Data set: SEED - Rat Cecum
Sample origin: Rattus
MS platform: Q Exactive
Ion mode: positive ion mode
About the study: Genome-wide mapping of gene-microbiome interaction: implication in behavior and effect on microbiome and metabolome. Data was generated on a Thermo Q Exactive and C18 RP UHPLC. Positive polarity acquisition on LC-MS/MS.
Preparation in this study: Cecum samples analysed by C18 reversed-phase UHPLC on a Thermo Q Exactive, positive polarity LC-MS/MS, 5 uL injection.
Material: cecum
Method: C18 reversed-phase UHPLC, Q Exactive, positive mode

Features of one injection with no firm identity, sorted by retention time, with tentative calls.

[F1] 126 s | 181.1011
60.944(59)
82.095(66)
94.065(89)
119.049(78)
123.044(125)
136.075(359)
165.056(124)
165.070(449) (C13H9+)
166.078(871) (C13H10+•)
170.107(76)
179.086(109)
181.101(1000) (C14H13+ (precursor))
Best ion formula, uncertain: C14H13+. May be an in-source fragment. Estimated probability 0.62.

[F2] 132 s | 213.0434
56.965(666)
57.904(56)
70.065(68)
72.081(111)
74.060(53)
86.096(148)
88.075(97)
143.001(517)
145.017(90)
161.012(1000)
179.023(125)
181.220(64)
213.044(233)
By mass alone: 74.060 C3H8NO+, 70.065 C4H8N+.

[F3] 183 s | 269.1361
61.956(63)
65.004(61)
80.010(64)
111.042(655) (C4H8NaO2+)
119.073(62)
181.084(921) (C8H14NaO3+)
251.124(564) (C12H20NaO4+)
258.186(83)
269.135(1000) (C12H22NaO5+ (precursor))
Best ion formula, uncertain: C12H22NaO5+. Estimated probability 0.69.

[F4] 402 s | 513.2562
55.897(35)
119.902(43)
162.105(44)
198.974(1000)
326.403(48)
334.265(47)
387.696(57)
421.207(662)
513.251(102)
Ranked ion formulas (unconfirmed): C26H38N2NaO7+, score 0.19.

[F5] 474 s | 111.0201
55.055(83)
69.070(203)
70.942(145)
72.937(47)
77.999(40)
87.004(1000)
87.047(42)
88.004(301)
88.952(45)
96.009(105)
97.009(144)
Not annotated.
